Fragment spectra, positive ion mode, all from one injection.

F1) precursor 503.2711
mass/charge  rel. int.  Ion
68.0498  9  C4H6N+
70.0654  36  C4H8N+
84.0808  3
85.0761  17  C4H9N2+
86.0601  12  C4H8NO+
86.0964  2
113.0597  4  C6H9O2+
114.0550  24  C5H8NO2+
116.0706  64  C5H10NO2+
128.0706  100  C6H10NO2+
129.0740  3
129.1021  4
131.0815  42  C5H11N2O2+
149.0921  7  C5H13N2O3+
225.1233  2
226.1065  2
243.1339  71  C11H19N2O4+
244.1370  5
261.1443  6  C11H21N2O5+
503.2709  7  precursor
Interpretation: [M+H]+ of C22H38N4O9; best candidate, uncertain: CC(=CC(=O)N(O)CCCC(N)C(=O)OCCC(C)=CC(=O)N(O)CCCC(N)C(=O)O)CCO. Class: Carboxylic acids and derivatives. Confidence 0.52. Observed at 194 s.
Candidates for C22H38N4O9 [M+H]+, with the chance of each: 52% CC(=CC(=O)N(O)CCCC(N)C(=O)OCCC(C)=CC(=O)N(O)CCCC(N)C(=O)O)CCO | 3% CC(=CC(=O)N(O)CCCC(N)C(=O)NC(CCCN(O)C(=O)C=C(C)CCO)C(=O)O)CCO (in silico) | 45% other

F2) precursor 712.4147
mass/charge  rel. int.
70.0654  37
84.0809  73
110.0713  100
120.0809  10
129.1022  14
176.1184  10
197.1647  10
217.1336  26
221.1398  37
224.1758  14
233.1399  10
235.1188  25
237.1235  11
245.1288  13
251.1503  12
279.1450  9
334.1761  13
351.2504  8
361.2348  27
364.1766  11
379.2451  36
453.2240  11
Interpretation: Small ions: 129.1022 C6H13N2O+, 120.0809 C8H10N+, 110.0713 C5H8N3+, 84.0809 C5H10N+, 70.0654 C4H8N+. Commonly read as 110.0713 (histidine immonium), 84.0809 (lysine or pipecolate immonium), 70.0654 (proline immonium), though other structures fit. Observed at 198 s.

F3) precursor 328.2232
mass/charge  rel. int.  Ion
70.0655  100  C4H8N+
71.0688  2
72.0811  20  C4H10N+
84.0809  4
86.0965  12  C5H12N+
98.0601  3
110.0714  2
129.1023  3
136.0758  2
169.1336  13  C9H17N2O+
183.1493  10  C10H19N2O+
197.1285  12  C10H17N2O2+
211.1443  5  C11H19N2O2+
215.1393  23  C10H19N2O3+
229.1548  87  C11H21N2O3+ (loss of C5H9NO)
230.1582  6
328.2233  12  precursor
Interpretation: Tentatively Diprotin B, CC(C)CC(NC(=O)C1CCCN1C(=O)C(N)C(C)C)C(=O)O or a related isomer (C16H29N3O4, [M+H]+). Class: Carboxylic acids and derivatives. Confidence 0.52. Observed at 208 s.
Candidates for C16H29N3O4 [M+H]+, with the chance of each: 30% Diprotin B, CC(C)CC(NC(=O)C1CCCN1C(=O)C(N)C(C)C)C(=O)O | 11% CCC(C)C(NC(=O)C1CCCN1C(=O)C(N)C(C)C)C(=O)O | 59% other

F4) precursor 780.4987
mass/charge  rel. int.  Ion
70.0655  100  C4H8N+
72.0811  12  C4H10N+
84.0809  3
86.0965  10  C5H12N+
115.0866  19  C5H11N2O+
129.1022  8  C6H13N2O+
147.1128  4  C6H15N2O2+
169.1336  43  C9H17N2O+
185.1649  19  C10H21N2O+
197.1285  17  C10H17N2O2+
198.1235  12  C9H16N3O2+
213.1598  23  C11H21N2O2+
226.1187  39  C10H16N3O3+
240.1341  3
244.1291  4
257.1608  7  C11H21N4O3+
258.1443  12  C11H20N3O4+
275.1712  5  C11H23N4O4+
310.2123  9  C16H28N3O3+
337.1869  7
372.2244  45
373.2273  4
Interpretation: Tentatively CC(C)CC(NC(=O)C(N)C(C)C)C(=O)N1CCCC1C(=O)NC(C(=O)N1CCCC1C(=O)NC(CCC(N)=O)C(=O)NC(CCCCN)C(=O)O)C(C)C or a related isomer (C37H65N9O9, [M+H]+). Class: Carboxylic acids and derivatives. Confidence 0.51. Observed at 212 s.
Candidates for C37H65N9O9 [M+H]+, with the chance of each: 14% CC(C)CC(NC(=O)C(N)C(C)C)C(=O)N1CCCC1C(=O)NC(C(=O)N1CCCC1C(=O)NC(CCC(N)=O)C(=O)NC(CCCCN)C(=O)O)C(C)C | 86% other

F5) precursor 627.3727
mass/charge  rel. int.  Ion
70.0655  100  C4H8N+
72.0810  10  C4H10N+
84.0445  4  C4H6NO+
86.0965  33  C5H12N+
98.0600  3
110.0713  7  C5H8N3+
169.1336  24  C9H17N2O+
171.1127  7  C8H15N2O2+
183.1493  32  C10H19N2O+
197.1285  29  C10H17N2O2+
199.1078  9  C9H15N2O3+
211.1442  22  C11H19N2O2+
215.1391  8  C10H19N2O3+
217.1185  50  C9H17N2O4+
292.2015  8  C16H26N3O2+
294.1809  11  C15H24N3O3+
310.2122  6  C16H28N3O3+
312.1914  19  C15H26N3O4+
318.1659  12  C13H24N3O6+
393.2502  8  C20H33N4O4+
411.2606  19
627.3731  5  precursor
Interpretation: Tentatively CCC(C)C(NC(=O)C1CCCN1C(=O)C(N)C(C)C)C(=O)NC(C(=O)N1CCCC1C(=O)NC(C(=O)O)C(C)O)C(C)O or a related isomer (C29H50N6O9, [M+H]+). Confidence 0.52. Observed at 216 s.
Candidates for C29H50N6O9 [M+H]+, with the chance of each: 12% CCC(C)C(NC(=O)C1CCCN1C(=O)C(N)C(C)C)C(=O)NC(C(=O)N1CCCC1C(=O)NC(C(=O)O)C(C)O)C(C)O | 3% CC(C)CC(NC(=O)C1CCCN1C(=O)C(N)C(C)C)C(=O)NC(C(=O)N1CCCC1C(=O)NC(C(=O)O)C(C)O)C(C)O (in silico) | 85% other

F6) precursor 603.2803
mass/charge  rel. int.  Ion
70.0654  98  C4H8N+
72.0811  72  C4H10N+
83.0604  24  C4H7N2+
84.0445  37  C4H6NO+
84.0809  28  C5H10N+
86.0965  19  C5H12N+
102.0550  100  C4H8NO2+
104.0529  13  C4H10NS+
115.0866  14  C5H11N2O+
129.1022  79  C6H13N2O+
150.0584  39  C5H12NO2S+
180.1133  40  C9H14N3O+
181.0972  36  C9H13N2O2+
183.1128  69  C9H15N2O2+
201.1233  35  C9H17N2O3+
208.1081  92  C10H14N3O2+
209.0923  37  C10H13N2O3+
226.1188  40  C10H16N3O3+
249.1266  12
338.1342  50  C15H20N3O6+
409.2074  21
585.2713  13  C25H41N6O8S+ (loss of H2O)
Interpretation: Tentative composition C25H43N6O9S+. Another ion of the same compound would help confirm this. Confidence 0.55. Observed at 209 s.

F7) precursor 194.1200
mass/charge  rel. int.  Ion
58.0656  17  C3H8N+
71.9520  2
89.0598  2
107.0489  3  C7H7O+ (loss of C4H9NO)
111.9683  3
129.9789  2
135.0440  58  C8H7O2+ (loss of C3H9N)
136.0473  3
194.1175  100  precursor
Interpretation: C11H16NO2+; most likely C11H15NO2 as [M+H]+. No structure assigned. Confidence 0.87. Observed at 193 s.
Candidates for C11H15NO2 [M+H]+, with the chance of each: 26% Butyl 4-aminobenzoate, CCCCOC(=O)c1ccc(N)cc1 | 4% pentyl pyridine-4-carboxylate, CCCCCOC(=O)c1ccncc1 | 70% other

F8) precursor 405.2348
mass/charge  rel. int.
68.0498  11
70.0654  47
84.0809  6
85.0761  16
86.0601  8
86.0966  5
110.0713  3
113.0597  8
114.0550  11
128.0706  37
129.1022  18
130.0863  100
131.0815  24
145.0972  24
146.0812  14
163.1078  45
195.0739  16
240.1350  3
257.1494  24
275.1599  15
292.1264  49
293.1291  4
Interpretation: Small ions: 163.1078 C6H15N2O3+, 146.0812 C6H12NO3+, 145.0972 C6H13N2O2+, 131.0815 C5H11N2O2+, 130.0863 C6H12NO2+, 129.1022 C6H13N2O+, 128.0706 C6H10NO2+, 114.0550 C5H8NO2+, 113.0597 C6H9O2+, 86.0601 C4H8NO+, 85.0761 C4H9N2+, 84.0809 C5H10N+, 70.0654 C4H8N+, 68.0498 C4H6N+. Commonly read as 70.0654 (proline immonium), though other structures fit. Ranked ion formulas (unconfirmed): C17H33N4O7+ (score 0.10, explains 98%). Observed at 201 s.

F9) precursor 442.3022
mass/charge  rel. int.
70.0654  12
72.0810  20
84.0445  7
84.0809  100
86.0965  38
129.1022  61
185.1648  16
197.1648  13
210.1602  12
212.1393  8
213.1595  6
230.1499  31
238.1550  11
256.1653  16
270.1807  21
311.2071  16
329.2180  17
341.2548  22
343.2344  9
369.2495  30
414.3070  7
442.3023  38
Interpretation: Ranked ion formulas (unconfirmed): C21H40N5O5+ (score 0.87, explains 100%). If right, neutral C21H39N5O5, [M+H]+. Assuming C21H40N5O5+: fragments: 414.3070 C20H40N5O4+, 369.2495 C18H33N4O4+, 343.2344 C16H31N4O4+, 341.2548 C17H33N4O3+, 329.2180 C15H29N4O4+, 311.2071 C15H27N4O3+, 270.1807 C13H24N3O3+, 256.1653 C12H22N3O3+, 238.1550 C12H20N3O2+, 230.1499 C10H20N3O3+, 213.1595 C11H21N2O2+, 212.1393 C10H18N3O2+, 210.1602 C11H20N3O+, 197.1648 C11H21N2O+, 185.1648 C10H21N2O+, 129.1022 C6H13N2O+, 86.0965 C5H12N+, 84.0809 C5H10N+, 84.0445 C4H6NO+, 72.0810 C4H10N+, 70.0654 C4H8N+. Observed at 202 s.

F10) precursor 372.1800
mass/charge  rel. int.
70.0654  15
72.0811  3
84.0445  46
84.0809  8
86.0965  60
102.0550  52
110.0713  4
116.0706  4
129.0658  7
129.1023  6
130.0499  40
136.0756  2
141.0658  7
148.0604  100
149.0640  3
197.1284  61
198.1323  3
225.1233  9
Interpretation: Small ions: 141.0658 C6H9N2O2+, 130.0499 C5H8NO3+, 129.1023 C6H13N2O+, 129.0658 C5H9N2O2+, 102.0550 C4H8NO2+, 86.0965 C5H12N+, 84.0809 C5H10N+, 84.0445 C4H6NO+, 70.0654 C4H8N+. Commonly read as 86.0965 (leucine or isoleucine immonium), 84.0445 (glutamate or glutamine fragment), though other structures fit. Observed at 194 s.

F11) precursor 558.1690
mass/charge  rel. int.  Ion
74.0602  18  C3H8NO+
84.0444  15  C4H6NO+
84.0809  57  C5H10N+
86.0965  19  C5H12N+
111.0553  12  C5H7N2O+
116.0706  37  C5H10NO2+
120.0808  100  C8H10N+
122.0270  37  C3H8NO2S+
129.1022  74  C6H13N2O+
146.0963  12  C10H12N+
185.1647  13  C10H21N2O+
195.0256  14
221.1285  33  C12H17N2O2+
230.1498  39  C10H20N3O3+
240.0978  18  C10H14N3O4+
256.1654  14  C12H22N3O3+
258.1081  13  C10H16N3O5+
269.0951  17
290.0800  14
329.2181  24
369.2493  15
442.3023  26
Interpretation: C22H32N5O8S2+; most likely C22H31N5O8S2 as [M+H]+. No structure assigned. A better scan would help confirm this. Confidence 0.73. Observed at 200 s.

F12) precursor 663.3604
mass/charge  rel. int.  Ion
70.0655  40  C4H8N+
84.0808  20  C5H10N+
86.0965  8  C5H12N+
95.0377  5
110.0714  18  C5H8N3+
129.1022  19  C6H13N2O+
132.0536  6  C5H7N3Na+
151.0842  23  C6H12N2NaO+
168.1109  16  C6H15N3NaO+
169.0945  5
178.0586  57  C6H9N3NaO2+
236.1743  7
257.1005  16
282.1786  77  C12H25N3NaO3+
283.1815  7
301.1287  6  C15H17N4O3+
373.2330  87
374.2341  5
401.2262  35
419.2382  78
516.2902  18  C23H39N7NaO5+
663.3587  100  precursor
Interpretation: Tentatively CCC(C)C(NC(=O)C(N)CCCCN)C(=O)NC(Cc1cnc[nH]1)C(=O)N1CCCC1C(=O)NC(Cc1ccccc1)C(=O)O or a related isomer (C32H48N8O6, [M+Na]+). Class: Polypeptides. Another ion of the same compound would help confirm this. Confidence 0.52. Observed at 197 s.

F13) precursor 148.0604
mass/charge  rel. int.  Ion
56.0499  2
78.9971  3
84.0445  100  C4H6NO+ (loss of CH2O2 + H2O)
84.0809  6
85.0284  3
85.0477  3
88.9526  6
89.9398  9
97.0076  15
102.0550  29  C4H8NO2+ (loss of CH2O2)
107.9504  10
120.0237  7
124.0151  6
125.9611  10
130.0081  7
130.0291  4
130.0499  28  C5H8NO3+ (loss of H2O)
130.9663  14
148.0602  5  precursor
Interpretation: [M+H]+ of C5H9NO4; best candidate, uncertain: glutamic acid, NC(CCC(=O)O)C(=O)O. A better scan would help confirm this. Confidence 0.66. Observed at 195 s.
Candidates for C5H9NO4 [M+H]+, with the chance of each: 66% glutamic acid, NC(CCC(=O)O)C(=O)O | 34% other

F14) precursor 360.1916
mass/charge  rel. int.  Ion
70.0655  100  C4H8N+
71.0688  2
72.0811  6  C4H10N+
84.0445  2
84.0809  3
86.0966  5  C5H12N+
98.0601  3
110.0713  3
116.0707  15  C5H10NO2+
120.0808  32  C8H10N+
213.1236  50  C10H17N2O3+
214.1272  2
217.1338  31  C13H17N2O+
218.1369  2
245.1286  22  C14H17N2O2+
360.1921  4  precursor
Interpretation: Likely Phe-Pro-Pro, NC(Cc1ccccc1)C(=O)N1CCCC1C(=O)N1CCCC1C(=O)O or a close isomer (C19H25N3O4, [M+H]+). Class: Polypeptides. Confidence 0.74. Observed at 205 s.
Candidates for C19H25N3O4 [M+H]+, with the chance of each: 74% Phe-Pro-Pro, NC(Cc1ccccc1)C(=O)N1CCCC1C(=O)N1CCCC1C(=O)O | 26% other

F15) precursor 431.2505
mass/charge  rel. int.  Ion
56.0500  4
58.0656  4
70.0655  100  C4H8N+
72.0811  5  C4H10N+
74.0603  45  C3H8NO+
84.0446  5  C4H6NO+
84.0809  5  C5H10N+
86.0965  17  C5H12N+
110.0714  5  C5H8N3+
132.1019  11  C6H14NO2+
153.1023  5  C8H13N2O+
155.0815  4
171.1129  51  C8H15N2O2+
181.0971  4
187.1440  5  C9H19N2O2+
199.1077  41  C9H15N2O3+
215.1393  17  C10H19N2O3+
233.1497  27  C10H21N2O4+
300.1548  6  C13H22N3O5+
330.2022  16  C15H28N3O5+
413.2397  4
431.2502  19  precursor
Interpretation: C19H35N4O7+; most likely C19H34N4O7 as [M+H]+. No structure assigned. Confidence 0.85. Observed at 214 s.
Candidates for C19H34N4O7 [M+H]+, with the chance of each: 7% CCC(C)C(NC(=O)C(NC(=O)C1CCCN1C(=O)C(N)C(C)O)C(C)O)C(=O)O (in silico) | 6% CC(C)CC(NC(=O)C(NC(=O)C1CCCN1C(=O)C(N)C(C)O)C(C)O)C(=O)O (in silico) | 87% other

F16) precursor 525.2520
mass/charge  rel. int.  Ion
70.0654  100  C4H8N+
72.0811  13  C4H10N+
84.0444  13  C4H6NO+
84.0808  17  C5H10N+
86.0965  30  C5H12N+
110.0713  78  C5H8N3+
116.0708  46  C5H10NO2+
120.0808  18  C8H10N+
128.0707  28  C6H10NO2+
129.1021  21  C6H13N2O+
135.0417  16  C6H8NaO2+
136.0758  5  C8H10NO+
138.0524  16  C5H9NNaO2+
141.1025  5  C7H13N2O+
201.0682  4
203.1022  6  C8H15N2O4+
213.1231  11  C10H17N2O3+
263.1393  14  C14H19N2O3+
265.1157  71  C11H18N2NaO4+
283.1259  24
395.1840  6
525.2503  58  precursor
Interpretation: C22H38N4NaO9+; most likely C22H38N4O9 as [M+Na]+. No structure assigned. Class: Carboxylic acids and derivatives. Another ion of the same compound would help confirm this. Confidence 0.86. Observed at 195 s.

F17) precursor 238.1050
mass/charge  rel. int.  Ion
70.0654  2  C4H8N+
72.0811  2  C4H10N+
84.0807  2  C5H10N+
86.0966  2  C5H12N+
89.0596  2  C4H9O2+
108.0419  21  C4H7NNaO+
110.0711  1
126.0526  1  C4H9NNaO2+
129.1020  2
133.0859  1  C6H13O3+
135.0415  13  C6H8NaO2+
153.0525  4  C6H10NaO3+ (loss of C4H7NO)
208.0947  2  C9H15NNaO3+ (loss of CH2O)
221.1376  1
238.1049  100  precursor
Interpretation: C10H17NNaO4+; most likely C10H17NO4 as [M+Na]+. No structure assigned. Confidence 0.86. Observed at 191 s.

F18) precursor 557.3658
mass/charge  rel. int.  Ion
72.0810  14  C4H10N+
74.0602  12  C3H8NO+
84.0444  15  C4H6NO+
84.0808  78  C5H10N+
86.0964  23  C5H12N+
116.0705  41  C5H10NO2+
120.0807  46  C8H10N+
122.0269  15
129.1021  100  C6H13N2O+
185.1647  21  C10H21N2O+
210.1601  11  C11H20N3O+
212.1393  11  C10H18N3O2+
213.1597  12  C11H21N2O2+
221.1284  16  C12H17N2O2+
229.1545  10  C11H21N2O3+
230.1499  67  C10H20N3O3+
256.1653  22  C12H22N3O3+
311.2071  18
329.2179  43  C15H29N4O4+
341.2546  14  C17H33N4O3+
369.2495  29  C18H33N4O4+
442.3021  58  C21H40N5O5+
Interpretation: Tentatively CCC(C)C(NC(=O)C(NC(=O)C(CCCCN)NC(=O)C(N)C(C)O)C(C)C)C(=O)N1CCCC1C(=O)O or a related isomer (C26H48N6O7, [M+H]+). Confidence 0.51. Observed at 202 s.
Candidates for C26H48N6O7 [M+H]+, with the chance of each: 14% CCC(C)C(NC(=O)C(NC(=O)C(CCCCN)NC(=O)C(N)C(C)O)C(C)C)C(=O)N1CCCC1C(=O)O | 86% other

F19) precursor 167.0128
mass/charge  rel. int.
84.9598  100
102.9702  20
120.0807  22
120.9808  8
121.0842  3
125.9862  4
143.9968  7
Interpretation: Reads as calcium adduct ion (CaC5H7N2O2+). Confidence 0.86. Observed at 190 s.

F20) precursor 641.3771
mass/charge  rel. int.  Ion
70.0654  43  C4H8N+
84.0809  67  C5H10N+
101.1073  5  C5H13N2+
110.0713  100  C5H8N3+
129.1021  13  C6H13N2O+
166.0611  7  C7H8N3O2+
176.1182  8  C10H14N3+
197.1648  8  C11H21N2O+
221.1398  34
224.1758  13  C12H22N3O+
233.1395  7  C12H17N4O+
235.1189  21  C11H15N4O2+
251.1501  12
263.1387  28  C14H19N2O3+
279.1448  8  C13H19N4O3+
351.2503  7
361.2346  24
364.1768  13
379.2451  36  C18H31N6O3+
382.1875  11  C20H24N5O3+
400.1983  9  C20H26N5O4+
641.3774  9  precursor
Interpretation: Tentatively CCC(C)C(NC(=O)C(N)CCCCN)C(=O)NC(Cc1cnc[nH]1)C(=O)N1CCCC1C(=O)NC(Cc1ccccc1)C(=O)O or a related isomer (C32H48N8O6, [M+H]+). Class: Polypeptides. Confidence 0.52. Observed at 197 s.
Candidates for C32H48N8O6 [M+H]+, with the chance of each: 24% CCC(C)C(NC(=O)C(N)CCCCN)C(=O)NC(Cc1cnc[nH]1)C(=O)N1CCCC1C(=O)NC(Cc1ccccc1)C(=O)O | 4% CC(C)CC(NC(=O)C(N)CCCCN)C(=O)NC(Cc1cnc[nH]1)C(=O)N1CCCC1C(=O)NC(Cc1ccccc1)C(=O)O (in silico) | 72% other

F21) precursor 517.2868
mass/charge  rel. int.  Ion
68.0498  9  C4H6N+
70.0654  34  C4H8N+
85.0761  15  C4H9N2+
86.0601  8  C4H8NO+
100.0757  4  C5H10NO+
113.0596  3
114.0550  5  C5H8NO2+
128.0706  43  C6H10NO2+
130.0862  100  C6H12NO2+
131.0813  9  C5H11N2O2+
131.0899  3
145.0971  21  C6H13N2O2+
146.0812  3
163.1077  10  C6H15N2O3+
257.1494  44  C12H21N2O4+
258.1527  3
275.1598  5  C12H23N2O5+
517.2867  4  precursor
Interpretation: Tentative composition C23H41N4O9+. Class: Carboxylic acids and derivatives. Confidence 0.75. Observed at 201 s.

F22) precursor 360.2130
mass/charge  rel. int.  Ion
70.0654  25  C4H8N+
72.0810  55  C4H10N+
84.0444  14  C4H6NO+
86.0965  78  C5H12N+
102.0549  16  C4H8NO2+
116.0706  5  C5H10NO2+
120.0807  9  C8H10N+
132.1019  100  C6H14NO2+
133.1052  4
138.0912  10  C8H12NO+
155.1179  5  C8H15N2O+
156.1019  11  C8H14NO2+
183.1128  92  C9H15N2O2+
184.1164  4
201.1232  85  C9H17N2O3+
202.1266  4
211.1077  18  C10H15N2O3+
213.1233  11  C10H17N2O3+
217.1335  8  C13H17N2O+
229.1182  15  C10H17N2O4+
231.1704  4  C11H23N2O3+
245.1284  6  C14H17N2O2+
Interpretation: Tentatively Glu-Val-Ile, CCC(C)C(NC(=O)C(NC(=O)C(N)CCC(=O)O)C(C)C)C(=O)O or a related isomer (C16H29N3O6, [M+H]+). Confidence 0.52. Observed at 199 s.
Candidates for C16H29N3O6 [M+H]+, with the chance of each: 25% Glu-Val-Ile, CCC(C)C(NC(=O)C(NC(=O)C(N)CCC(=O)O)C(C)C)C(=O)O | 13% Glu-Val-Leu, CC(C)CC(NC(=O)C(NC(=O)C(N)CCC(=O)O)C(C)C)C(=O)O | 62% other

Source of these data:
Source given for the study: food fermentation metagenome
Instrument: Q Exactive
Preparation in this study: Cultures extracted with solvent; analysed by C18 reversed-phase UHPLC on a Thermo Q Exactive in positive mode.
Method: C18 RP-UHPLC positive, Q Exactive
Project: cheese cultures - Jan 2018
MassIVE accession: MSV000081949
